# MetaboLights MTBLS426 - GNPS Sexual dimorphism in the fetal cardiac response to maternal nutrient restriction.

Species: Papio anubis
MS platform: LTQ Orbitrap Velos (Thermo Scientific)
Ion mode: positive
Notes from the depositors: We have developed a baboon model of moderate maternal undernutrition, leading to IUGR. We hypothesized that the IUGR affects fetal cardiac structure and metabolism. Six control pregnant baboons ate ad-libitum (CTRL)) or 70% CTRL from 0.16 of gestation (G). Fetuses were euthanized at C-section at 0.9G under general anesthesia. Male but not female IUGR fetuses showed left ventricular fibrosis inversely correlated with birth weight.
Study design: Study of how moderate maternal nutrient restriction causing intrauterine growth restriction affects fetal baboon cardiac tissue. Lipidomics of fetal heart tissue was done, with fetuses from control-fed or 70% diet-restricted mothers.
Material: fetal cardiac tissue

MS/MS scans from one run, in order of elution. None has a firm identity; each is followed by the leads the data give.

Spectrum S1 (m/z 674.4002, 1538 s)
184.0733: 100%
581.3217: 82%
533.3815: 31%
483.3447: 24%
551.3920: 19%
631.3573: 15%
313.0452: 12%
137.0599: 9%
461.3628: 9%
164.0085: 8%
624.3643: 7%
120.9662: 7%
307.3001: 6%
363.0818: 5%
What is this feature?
Ion formula probably C34H61NO10P+. Confidence 0.69.
Peaks:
137.0599 C8H9O2+
184.0733 C5H15NO4P+
307.3001 C21H39O+
461.3628 C29H49O4+
533.3815 C32H53O6+ (C2H8NO4P lost)
551.3920 C32H55O7+ (C2H6NO3P lost)
581.3217 C31H50O8P+ (C3H11NO2 lost)
624.3643 C33H55NO8P+ (CH6O2 lost)
631.3573 C32H56O10P+ (C2H5N lost)

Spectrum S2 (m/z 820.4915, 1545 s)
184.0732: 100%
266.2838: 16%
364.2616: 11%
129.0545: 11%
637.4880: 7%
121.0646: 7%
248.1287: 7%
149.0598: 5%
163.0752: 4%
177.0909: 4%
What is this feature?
By mass alone: 129.0545 C6H9O3+, 121.0646 C8H9O+.

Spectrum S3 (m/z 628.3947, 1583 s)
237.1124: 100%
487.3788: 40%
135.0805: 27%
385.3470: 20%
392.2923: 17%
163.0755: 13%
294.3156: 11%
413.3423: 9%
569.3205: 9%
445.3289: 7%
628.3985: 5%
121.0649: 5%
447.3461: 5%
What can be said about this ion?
Tentatively the lipid PE 28:4 (C33H58NO8P, [M+H]+). Confidence 0.68.
Peaks:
121.0649 C8H9O+
135.0805 C9H11O+
163.0755 C10H11O2+
237.1124 C13H17O4+
294.3156 C20H40N+
385.3470 C27H45O+
392.2923 C20H43NO4P+
413.3423 C28H45O2+
445.3289 C28H45O4+ (C5H14NO4P lost)
447.3461 C28H47O4+ (C5H12NO4P lost)
487.3788 C31H51O4+ (C2H8NO4P lost)
569.3205 C30H50O8P+ (C3H9N lost)
628.3985 C33H59NO8P+ precursor

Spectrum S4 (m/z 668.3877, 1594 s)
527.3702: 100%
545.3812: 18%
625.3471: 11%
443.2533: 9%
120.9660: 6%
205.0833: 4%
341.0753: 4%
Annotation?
Tentatively the lipid PE 28:3;O (C33H60NO9P, [M+Na]+). This ion alone may not settle the call. Confidence 0.66.
Peaks:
205.0833 C10H14NaO3+
341.0753 C13H19NaO7P+
625.3471 C31H55NaO9P+ (C2H5N lost)

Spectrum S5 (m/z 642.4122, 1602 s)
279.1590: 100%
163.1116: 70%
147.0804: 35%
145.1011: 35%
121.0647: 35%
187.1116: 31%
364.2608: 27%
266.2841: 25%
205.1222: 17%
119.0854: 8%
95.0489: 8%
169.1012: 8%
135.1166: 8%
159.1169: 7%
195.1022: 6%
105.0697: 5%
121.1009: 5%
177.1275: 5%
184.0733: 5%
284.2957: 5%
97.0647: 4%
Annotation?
By mass alone: 169.1012 C13H13+, 163.1116 C11H15O+, 159.1169 C12H15+, 145.1011 C11H13+, 135.1166 C10H15+, 121.0647 C8H9O+, 119.0854 C9H11+, 105.0697 C8H9+. Formula candidates: C34H61NO8P+ (score 0.43, explains 100%).

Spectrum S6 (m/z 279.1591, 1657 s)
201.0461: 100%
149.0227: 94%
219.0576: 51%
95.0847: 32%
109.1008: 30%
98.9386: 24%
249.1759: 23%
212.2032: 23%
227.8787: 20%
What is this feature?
Ion formula probably C16H23O4+.

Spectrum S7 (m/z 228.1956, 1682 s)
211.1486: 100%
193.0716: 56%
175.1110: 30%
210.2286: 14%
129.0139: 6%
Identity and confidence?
Ion formula probably C13H26NO2+. Some main peaks are unassigned, so the spectrum may be mixed.

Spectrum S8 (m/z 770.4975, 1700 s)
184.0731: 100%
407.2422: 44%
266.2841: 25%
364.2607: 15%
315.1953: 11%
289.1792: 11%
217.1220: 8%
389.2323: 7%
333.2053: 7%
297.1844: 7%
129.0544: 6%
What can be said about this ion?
Ion formula probably C41H73NO10P+. Confidence 0.77.
Peaks:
129.0544 C6H9O3+
184.0731 C5H15NO4P+
217.1220 C14H17O2+
266.2841 C18H36N+
289.1792 C18H25O3+
297.1844 C20H25O2+
315.1953 C20H27O3+
333.2053 C20H29O4+
364.2607 C18H39NO4P+
389.2323 C23H33O5+
407.2422 C23H35O6+
